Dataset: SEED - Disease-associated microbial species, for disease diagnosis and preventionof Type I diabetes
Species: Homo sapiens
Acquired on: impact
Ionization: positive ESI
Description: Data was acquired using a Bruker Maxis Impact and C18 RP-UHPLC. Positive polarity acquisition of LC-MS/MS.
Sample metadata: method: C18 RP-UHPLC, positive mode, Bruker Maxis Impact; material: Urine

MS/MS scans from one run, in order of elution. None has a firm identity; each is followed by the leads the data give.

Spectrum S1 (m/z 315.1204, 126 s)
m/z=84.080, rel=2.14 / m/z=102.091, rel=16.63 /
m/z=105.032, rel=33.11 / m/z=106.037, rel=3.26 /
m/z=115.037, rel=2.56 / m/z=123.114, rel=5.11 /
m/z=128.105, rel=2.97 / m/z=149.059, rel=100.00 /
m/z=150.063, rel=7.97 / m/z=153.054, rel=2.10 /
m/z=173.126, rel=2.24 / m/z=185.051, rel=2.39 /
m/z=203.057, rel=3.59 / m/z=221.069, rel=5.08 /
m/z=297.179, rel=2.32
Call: [M+H]+ of C18H18O5, probably Diethylene glycol dibenzoate, O=C(OCCOCCOC(=O)c1ccccc1)c1ccccc1. A better scan would help confirm this.
Assigned peaks: 105.032 C7H5O+ benzoyl; 149.059 C9H9O2+ (piece *CCOC(=O)c1ccccc1)
Ranked candidates for C18H18O5 [M+H]+: Diethylene glycol dibenzoate, O=C(OCCOCCOC(=O)c1ccccc1)c1ccccc1 (0.76); other (0.24)

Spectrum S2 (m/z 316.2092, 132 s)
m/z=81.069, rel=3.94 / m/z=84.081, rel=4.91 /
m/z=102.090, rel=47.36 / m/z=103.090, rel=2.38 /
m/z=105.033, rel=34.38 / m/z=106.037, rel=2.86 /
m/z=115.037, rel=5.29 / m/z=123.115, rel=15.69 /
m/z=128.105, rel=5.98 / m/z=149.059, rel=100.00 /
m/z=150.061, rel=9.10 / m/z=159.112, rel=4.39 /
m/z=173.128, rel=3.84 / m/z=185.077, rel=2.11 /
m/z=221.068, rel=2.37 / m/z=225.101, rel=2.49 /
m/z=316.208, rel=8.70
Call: Tentative composition C16H30NO5+. A better scan would help confirm this.
Assigned peaks: 84.081 C5H10N+; 102.090 C5H12NO+; 105.033 C7H5O+; 128.105 C7H14NO+; 149.059 C9H9O2+; 316.208 C16H30NO5+ precursor

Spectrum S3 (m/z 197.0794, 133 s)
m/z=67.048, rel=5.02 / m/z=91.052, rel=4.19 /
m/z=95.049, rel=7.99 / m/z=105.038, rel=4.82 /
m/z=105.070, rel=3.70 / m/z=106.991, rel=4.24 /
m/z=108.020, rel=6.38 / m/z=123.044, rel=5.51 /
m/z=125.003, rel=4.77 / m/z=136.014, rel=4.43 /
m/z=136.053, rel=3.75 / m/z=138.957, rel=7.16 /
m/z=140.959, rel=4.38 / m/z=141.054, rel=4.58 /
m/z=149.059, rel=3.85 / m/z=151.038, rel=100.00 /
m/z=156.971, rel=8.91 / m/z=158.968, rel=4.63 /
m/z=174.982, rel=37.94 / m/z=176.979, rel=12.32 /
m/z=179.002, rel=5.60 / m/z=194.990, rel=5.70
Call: Tentative composition C10H13O4+.
Assigned peaks: 95.049 C6H7O+; 123.044 C7H7O2+; 141.054 C7H9O3+; 151.038 C8H7O3+
Ranked candidates for C10H12O4 [M+H]+: Ethyl vanillate, CCOC(=O)c1ccc(O)c(OC)c1 (0.29); other (0.71)

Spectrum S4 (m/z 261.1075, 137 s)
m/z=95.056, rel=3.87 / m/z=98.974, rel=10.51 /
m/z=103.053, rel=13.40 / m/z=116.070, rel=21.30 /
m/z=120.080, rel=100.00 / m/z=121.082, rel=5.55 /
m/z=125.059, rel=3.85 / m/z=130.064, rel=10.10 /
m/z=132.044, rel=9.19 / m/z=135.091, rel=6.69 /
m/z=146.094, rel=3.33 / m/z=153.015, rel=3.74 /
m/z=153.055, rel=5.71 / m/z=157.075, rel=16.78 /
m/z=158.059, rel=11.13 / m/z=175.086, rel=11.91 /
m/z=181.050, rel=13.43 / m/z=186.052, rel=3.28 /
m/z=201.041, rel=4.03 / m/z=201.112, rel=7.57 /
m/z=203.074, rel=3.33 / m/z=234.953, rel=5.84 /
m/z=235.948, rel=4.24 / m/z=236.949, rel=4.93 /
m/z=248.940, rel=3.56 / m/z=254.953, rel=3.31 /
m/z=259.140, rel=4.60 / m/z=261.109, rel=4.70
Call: Tentative formulas, best first: C10H17N2O6+ (75% of fragment height). Fragments with one fitting formula: 116.070 C5H10NO2+.

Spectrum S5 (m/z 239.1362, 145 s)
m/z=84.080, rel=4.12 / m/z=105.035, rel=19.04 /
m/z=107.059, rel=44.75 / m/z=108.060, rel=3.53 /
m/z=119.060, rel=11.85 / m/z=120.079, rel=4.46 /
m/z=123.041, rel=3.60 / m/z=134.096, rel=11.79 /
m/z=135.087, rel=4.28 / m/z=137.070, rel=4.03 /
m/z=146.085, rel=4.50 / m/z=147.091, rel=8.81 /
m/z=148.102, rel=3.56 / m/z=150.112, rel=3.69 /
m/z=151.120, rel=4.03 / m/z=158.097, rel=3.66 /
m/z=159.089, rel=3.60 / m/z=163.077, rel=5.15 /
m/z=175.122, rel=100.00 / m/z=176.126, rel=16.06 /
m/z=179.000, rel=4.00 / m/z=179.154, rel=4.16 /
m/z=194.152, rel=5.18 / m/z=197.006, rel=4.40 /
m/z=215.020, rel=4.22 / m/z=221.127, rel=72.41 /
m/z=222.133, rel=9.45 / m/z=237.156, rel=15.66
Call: Tentative formulas, best first: C10H20N2NaO3+ (74% of fragment height). Losses from the precursor: H2O to 221.127.

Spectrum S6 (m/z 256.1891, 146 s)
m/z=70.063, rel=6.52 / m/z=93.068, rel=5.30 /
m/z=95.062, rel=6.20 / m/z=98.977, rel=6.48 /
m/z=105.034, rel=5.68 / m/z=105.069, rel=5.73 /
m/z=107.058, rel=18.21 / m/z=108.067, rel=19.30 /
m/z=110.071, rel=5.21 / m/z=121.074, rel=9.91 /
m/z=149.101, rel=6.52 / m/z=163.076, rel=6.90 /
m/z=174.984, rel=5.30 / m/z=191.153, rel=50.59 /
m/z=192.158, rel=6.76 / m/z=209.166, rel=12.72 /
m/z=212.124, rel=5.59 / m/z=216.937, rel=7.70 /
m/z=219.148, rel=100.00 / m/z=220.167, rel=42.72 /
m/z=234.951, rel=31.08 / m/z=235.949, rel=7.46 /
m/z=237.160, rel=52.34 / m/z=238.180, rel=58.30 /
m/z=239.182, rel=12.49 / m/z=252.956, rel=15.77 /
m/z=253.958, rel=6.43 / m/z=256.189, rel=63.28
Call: Tentative composition C14H26NO3+. A better scan would help confirm this.

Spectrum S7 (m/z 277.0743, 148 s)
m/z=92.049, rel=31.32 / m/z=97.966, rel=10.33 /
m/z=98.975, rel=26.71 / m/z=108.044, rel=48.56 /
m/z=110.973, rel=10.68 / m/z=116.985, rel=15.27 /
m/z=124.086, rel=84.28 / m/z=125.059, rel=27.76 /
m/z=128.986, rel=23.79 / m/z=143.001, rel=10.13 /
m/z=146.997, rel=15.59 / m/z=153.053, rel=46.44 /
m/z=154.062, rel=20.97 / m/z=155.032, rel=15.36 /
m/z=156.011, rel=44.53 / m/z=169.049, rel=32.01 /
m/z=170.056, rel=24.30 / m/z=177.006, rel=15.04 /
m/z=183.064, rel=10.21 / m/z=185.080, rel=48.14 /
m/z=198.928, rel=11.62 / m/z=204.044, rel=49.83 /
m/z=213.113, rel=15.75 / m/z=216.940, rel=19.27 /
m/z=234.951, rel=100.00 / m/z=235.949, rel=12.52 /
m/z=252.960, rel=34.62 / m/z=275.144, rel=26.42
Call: Tentative composition C12H13N4O2S+.
Assigned peaks: 92.049 C6H6N+; 108.044 C6H6NO+; 124.086 C6H10N3+; 125.059 C7H9O2+; 154.062 C6H8N3O2+; 156.011 C6H6NO2S+; 169.049 C9H5N4+; 183.064 C10H7N4+; 185.080 C10H9N4+; 213.113 C12H13N4+

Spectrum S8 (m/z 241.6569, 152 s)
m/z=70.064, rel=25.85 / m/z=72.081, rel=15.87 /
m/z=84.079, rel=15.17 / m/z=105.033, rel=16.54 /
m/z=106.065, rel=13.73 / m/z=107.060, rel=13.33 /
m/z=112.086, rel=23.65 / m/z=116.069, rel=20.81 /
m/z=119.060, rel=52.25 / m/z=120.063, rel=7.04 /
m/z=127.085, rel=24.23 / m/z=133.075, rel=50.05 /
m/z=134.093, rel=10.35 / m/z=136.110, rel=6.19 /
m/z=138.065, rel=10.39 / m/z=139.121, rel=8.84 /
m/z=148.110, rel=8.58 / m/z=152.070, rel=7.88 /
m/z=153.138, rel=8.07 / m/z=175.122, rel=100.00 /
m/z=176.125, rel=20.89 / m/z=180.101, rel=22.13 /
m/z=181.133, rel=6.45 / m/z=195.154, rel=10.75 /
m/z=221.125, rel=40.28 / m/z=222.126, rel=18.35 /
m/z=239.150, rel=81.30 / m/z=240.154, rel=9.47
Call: No annotation.

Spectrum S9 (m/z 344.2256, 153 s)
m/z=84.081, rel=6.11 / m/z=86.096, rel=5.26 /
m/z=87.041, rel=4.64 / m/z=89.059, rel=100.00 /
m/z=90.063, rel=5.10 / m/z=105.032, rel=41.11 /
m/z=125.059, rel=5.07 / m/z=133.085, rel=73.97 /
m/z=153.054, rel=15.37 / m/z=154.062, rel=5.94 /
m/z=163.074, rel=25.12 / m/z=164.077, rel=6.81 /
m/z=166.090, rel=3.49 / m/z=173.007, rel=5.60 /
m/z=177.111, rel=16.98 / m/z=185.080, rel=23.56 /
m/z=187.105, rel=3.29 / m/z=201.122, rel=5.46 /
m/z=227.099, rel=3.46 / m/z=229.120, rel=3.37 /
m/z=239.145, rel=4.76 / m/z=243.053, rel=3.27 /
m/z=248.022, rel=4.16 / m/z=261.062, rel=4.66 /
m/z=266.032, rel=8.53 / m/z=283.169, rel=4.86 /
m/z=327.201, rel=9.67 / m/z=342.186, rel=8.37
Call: [M+NH4]+ of C14H30O8, probably heptaethylene glycol, OCCOCCOCCOCCOCCOCCOCCO.
Assigned peaks: 89.059 C4H9O2+ (piece *CCOCCO); 105.032 C7H5O+; 125.059 C7H9O2+; 133.085 C6H13O3+ (piece *CCOCCOCCO); 153.054 C8H9O3+; 163.074 C10H11O2+; 177.111 C8H17O4+ (piece *CCOCCOCCOCCO); 185.080 C9H13O4+; 327.201 C14H31O8+
Ranked candidates for C14H30O8 [M+NH4]+: heptaethylene glycol, OCCOCCOCCOCCOCCOCCOCCO (0.81); other (0.19)

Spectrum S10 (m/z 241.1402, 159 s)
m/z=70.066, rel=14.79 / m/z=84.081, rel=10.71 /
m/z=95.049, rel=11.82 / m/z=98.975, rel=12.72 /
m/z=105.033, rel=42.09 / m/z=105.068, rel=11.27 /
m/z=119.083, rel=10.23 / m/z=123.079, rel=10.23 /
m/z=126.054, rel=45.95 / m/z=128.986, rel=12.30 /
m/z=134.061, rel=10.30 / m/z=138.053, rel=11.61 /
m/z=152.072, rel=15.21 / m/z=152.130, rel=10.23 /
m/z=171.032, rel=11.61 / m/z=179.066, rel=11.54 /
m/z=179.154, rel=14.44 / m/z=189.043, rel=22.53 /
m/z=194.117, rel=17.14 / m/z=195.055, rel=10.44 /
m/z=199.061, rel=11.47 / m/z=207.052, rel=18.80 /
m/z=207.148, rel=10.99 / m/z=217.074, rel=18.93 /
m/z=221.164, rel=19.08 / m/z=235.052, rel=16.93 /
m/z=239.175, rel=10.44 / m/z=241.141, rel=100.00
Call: Fragments with one fitting formula: 84.081 C5H10N+, 70.066 C4H8N+. Often a marker: 84.081 (lysine or pipecolate immonium), 70.066 (proline immonium); isomers are possible.

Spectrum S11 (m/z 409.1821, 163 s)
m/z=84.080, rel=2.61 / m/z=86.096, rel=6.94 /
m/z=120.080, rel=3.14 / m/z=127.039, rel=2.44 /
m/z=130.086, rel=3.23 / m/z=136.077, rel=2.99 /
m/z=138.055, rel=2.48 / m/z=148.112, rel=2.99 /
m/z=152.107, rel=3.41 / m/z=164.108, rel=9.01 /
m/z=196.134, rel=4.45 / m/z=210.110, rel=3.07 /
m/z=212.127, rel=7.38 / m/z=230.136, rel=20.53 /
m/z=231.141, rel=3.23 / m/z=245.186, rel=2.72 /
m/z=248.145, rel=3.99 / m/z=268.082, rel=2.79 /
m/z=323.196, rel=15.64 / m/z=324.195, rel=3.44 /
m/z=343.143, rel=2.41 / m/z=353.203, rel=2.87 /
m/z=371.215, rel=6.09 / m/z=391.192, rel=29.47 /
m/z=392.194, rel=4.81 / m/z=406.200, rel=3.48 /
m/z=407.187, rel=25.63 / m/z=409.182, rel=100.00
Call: Fragments with one fitting formula: 86.096 C5H12N+, 84.080 C5H10N+. Often a marker: 86.096 (leucine or isoleucine immonium); isomers are possible.

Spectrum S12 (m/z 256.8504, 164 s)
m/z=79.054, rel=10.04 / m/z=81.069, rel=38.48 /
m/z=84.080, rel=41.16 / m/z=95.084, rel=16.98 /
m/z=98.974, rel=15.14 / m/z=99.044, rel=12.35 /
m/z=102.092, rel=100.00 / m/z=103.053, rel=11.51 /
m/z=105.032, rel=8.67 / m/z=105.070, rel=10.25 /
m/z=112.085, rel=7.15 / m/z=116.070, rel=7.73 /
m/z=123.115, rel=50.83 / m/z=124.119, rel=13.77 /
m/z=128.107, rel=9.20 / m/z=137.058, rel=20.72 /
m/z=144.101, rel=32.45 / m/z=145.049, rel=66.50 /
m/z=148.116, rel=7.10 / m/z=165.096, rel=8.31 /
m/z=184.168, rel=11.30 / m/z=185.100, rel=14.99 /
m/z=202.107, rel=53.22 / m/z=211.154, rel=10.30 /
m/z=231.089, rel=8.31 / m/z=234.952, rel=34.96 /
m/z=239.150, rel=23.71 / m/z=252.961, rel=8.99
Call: Unassigned.

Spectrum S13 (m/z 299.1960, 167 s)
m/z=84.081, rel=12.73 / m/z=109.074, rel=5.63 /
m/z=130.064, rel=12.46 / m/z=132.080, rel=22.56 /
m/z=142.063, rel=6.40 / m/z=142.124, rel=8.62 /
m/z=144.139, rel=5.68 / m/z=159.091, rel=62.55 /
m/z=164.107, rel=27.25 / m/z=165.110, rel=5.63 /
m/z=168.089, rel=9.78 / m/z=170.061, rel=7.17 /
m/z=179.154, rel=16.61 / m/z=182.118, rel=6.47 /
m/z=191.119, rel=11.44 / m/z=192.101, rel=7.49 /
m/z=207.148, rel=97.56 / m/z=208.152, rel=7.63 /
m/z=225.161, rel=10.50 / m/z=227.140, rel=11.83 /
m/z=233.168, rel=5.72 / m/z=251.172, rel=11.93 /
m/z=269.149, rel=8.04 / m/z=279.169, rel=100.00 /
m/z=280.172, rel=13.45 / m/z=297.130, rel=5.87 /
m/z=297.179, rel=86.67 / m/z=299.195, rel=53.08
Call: Tentative composition C15H27N2O4+. A better scan would help confirm this.
Assigned peaks: 84.081 C5H10N+; 109.074 C6H9N2+; 130.064 C9H8N+; 132.080 C9H10N+; 142.124 C8H16NO+; 144.139 C8H18NO+; 159.091 C10H11N2+; 164.107 C10H14NO+; 179.154 C11H19N2+; 182.118 C10H16NO2+; 207.148 C12H19N2O+; 225.161 C12H21N2O2+; 227.140 C11H19N2O3+; 269.149 C13H21N2O4+; 299.195 C15H27N2O4+ precursor

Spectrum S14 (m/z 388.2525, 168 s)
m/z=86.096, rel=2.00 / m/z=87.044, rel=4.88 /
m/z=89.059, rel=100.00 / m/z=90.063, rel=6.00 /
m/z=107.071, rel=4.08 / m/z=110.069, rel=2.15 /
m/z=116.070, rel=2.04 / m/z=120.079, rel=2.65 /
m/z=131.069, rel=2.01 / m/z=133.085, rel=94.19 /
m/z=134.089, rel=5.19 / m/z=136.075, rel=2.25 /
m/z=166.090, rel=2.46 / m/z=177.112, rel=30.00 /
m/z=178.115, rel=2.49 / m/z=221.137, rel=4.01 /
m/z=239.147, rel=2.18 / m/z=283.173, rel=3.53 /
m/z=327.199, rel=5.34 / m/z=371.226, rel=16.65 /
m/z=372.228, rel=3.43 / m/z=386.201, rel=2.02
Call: [M+NH4]+ of C16H34O9, probably Octaethylene glycol, OCCOCCOCCOCCOCCOCCOCCOCCO.
Assigned peaks: 87.044 C4H7O2+; 89.059 C4H9O2+ (piece *CCOCCO); 107.071 C4H11O3+ (piece *OCCOCCO); 133.085 C6H13O3+ (piece *CCOCCOCCO); 177.112 C8H17O4+ (piece *CCOCCOCCOCCO); 327.199 C14H31O8+ (piece *OCCOCCOCCOCCOCCOCCOCCO); 371.226 C16H35O9+
Ranked candidates for C16H34O9 [M+NH4]+: Octaethylene glycol, OCCOCCOCCOCCOCCOCCOCCOCCO (0.88); other (0.12)

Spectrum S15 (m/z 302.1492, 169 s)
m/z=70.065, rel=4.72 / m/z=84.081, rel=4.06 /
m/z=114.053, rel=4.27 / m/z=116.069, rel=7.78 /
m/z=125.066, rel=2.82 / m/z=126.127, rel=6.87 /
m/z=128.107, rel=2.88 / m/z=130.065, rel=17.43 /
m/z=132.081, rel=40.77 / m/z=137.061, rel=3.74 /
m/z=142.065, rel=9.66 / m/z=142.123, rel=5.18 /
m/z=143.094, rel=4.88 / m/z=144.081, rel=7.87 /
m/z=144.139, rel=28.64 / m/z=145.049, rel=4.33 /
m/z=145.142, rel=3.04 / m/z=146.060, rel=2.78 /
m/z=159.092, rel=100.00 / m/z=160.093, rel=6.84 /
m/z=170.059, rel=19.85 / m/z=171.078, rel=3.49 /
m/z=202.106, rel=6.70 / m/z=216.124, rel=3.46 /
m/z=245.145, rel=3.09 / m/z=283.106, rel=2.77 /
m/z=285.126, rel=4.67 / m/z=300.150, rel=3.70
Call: Likely trp-pro, NC(Cc1c[nH]c2ccccc12)C(=O)N1CCCC1C(=O)O or a close isomer (C16H19N3O3, [M+H]+).
Assigned peaks: 70.065 C4H8N+; 84.081 C5H10N+; 114.053 C5H8NO2+; 116.069 C5H10NO2+; 126.127 C8H16N+; 130.065 C9H8N+; 132.081 C9H10N+; 142.065 C10H8N+; 142.123 C8H16NO+; 144.081 C10H10N+; 159.092 C10H11N2+; 170.059 C11H8NO+; 285.126 C16H17N2O3+
Ranked candidates for C16H19N3O3 [M+H]+: trp-pro, NC(Cc1c[nH]c2ccccc12)C(=O)N1CCCC1C(=O)O (0.81); other (0.19)

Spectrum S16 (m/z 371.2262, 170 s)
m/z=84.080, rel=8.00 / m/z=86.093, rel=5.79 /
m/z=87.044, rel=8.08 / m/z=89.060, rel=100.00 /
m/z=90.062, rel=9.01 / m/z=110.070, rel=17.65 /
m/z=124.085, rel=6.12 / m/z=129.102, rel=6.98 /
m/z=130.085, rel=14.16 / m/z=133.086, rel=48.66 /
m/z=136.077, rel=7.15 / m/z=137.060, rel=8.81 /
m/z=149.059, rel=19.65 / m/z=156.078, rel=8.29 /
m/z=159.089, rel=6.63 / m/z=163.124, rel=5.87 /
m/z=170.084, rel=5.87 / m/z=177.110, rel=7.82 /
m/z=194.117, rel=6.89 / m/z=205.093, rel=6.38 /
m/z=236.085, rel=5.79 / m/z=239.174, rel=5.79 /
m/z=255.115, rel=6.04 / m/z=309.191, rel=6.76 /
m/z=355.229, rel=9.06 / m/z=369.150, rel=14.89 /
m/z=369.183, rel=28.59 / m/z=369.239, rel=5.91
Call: Tentatively Octaethylene glycol, OCCOCCOCCOCCOCCOCCOCCOCCO (C16H34O9, [M+H]+). A better scan would help confirm this.
Assigned peaks: 87.044 C4H7O2+; 89.060 C4H9O2+; 133.086 C6H13O3+; 137.060 C8H9O2+; 149.059 C9H9O2+; 177.110 C8H17O4+; 309.191 C14H29O7+
Ranked candidates for C16H34O9 [M+H]+: Octaethylene glycol, OCCOCCOCCOCCOCCOCCOCCOCCO (0.64); other (0.36)

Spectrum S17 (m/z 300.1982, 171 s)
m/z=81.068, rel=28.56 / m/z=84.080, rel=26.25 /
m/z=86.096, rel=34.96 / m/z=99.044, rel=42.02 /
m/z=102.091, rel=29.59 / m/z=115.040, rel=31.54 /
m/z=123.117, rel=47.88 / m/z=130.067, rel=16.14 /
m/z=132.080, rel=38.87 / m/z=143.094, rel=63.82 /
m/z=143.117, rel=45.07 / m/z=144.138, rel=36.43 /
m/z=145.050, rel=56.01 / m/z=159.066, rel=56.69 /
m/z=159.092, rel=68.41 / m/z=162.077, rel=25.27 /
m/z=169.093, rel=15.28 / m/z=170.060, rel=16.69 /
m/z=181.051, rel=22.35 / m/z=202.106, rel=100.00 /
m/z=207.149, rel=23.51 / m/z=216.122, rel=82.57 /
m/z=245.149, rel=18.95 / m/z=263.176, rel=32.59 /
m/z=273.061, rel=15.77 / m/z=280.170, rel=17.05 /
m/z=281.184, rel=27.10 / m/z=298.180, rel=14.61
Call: Fragments with one fitting formula: 86.096 C5H12N+, 84.080 C5H10N+. Often a marker: 86.096 (leucine or isoleucine immonium), 84.080 (lysine or pipecolate immonium); isomers are possible.

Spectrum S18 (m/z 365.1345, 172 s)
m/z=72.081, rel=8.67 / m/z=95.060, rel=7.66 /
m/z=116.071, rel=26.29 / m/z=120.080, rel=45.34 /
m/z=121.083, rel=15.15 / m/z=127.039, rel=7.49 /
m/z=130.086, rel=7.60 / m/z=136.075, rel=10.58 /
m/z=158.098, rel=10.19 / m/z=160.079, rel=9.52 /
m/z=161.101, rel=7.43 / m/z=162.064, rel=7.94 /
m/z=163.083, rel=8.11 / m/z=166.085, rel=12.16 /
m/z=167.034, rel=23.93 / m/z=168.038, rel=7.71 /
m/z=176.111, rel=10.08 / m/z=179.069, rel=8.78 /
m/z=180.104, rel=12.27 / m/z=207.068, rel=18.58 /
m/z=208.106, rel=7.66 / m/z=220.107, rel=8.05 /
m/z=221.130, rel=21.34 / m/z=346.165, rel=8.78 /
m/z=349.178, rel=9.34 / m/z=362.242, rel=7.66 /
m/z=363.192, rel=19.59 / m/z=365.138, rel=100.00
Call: Fragments with one fitting formula: 116.071 C5H10NO2+, 72.081 C4H10N+.

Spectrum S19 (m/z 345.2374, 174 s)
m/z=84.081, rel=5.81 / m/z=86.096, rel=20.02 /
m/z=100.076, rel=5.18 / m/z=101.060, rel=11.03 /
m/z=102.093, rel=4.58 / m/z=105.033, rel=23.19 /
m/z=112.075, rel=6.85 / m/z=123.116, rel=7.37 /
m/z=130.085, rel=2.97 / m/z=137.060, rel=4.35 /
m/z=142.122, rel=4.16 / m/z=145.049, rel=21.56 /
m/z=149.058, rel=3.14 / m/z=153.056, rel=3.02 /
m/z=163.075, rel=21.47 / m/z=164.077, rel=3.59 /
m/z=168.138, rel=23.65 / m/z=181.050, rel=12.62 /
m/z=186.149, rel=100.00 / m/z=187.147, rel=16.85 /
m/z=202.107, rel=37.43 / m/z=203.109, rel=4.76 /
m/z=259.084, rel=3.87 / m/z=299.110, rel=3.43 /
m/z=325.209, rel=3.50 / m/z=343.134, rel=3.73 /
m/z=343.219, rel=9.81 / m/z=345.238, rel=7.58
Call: Tentative formulas, best first: C17H33N2O5+ (94% of fragment height). Fragments with one fitting formula: 86.096 C5H12N+, 84.081 C5H10N+. Often a marker: 86.096 (leucine or isoleucine immonium); isomers are possible.
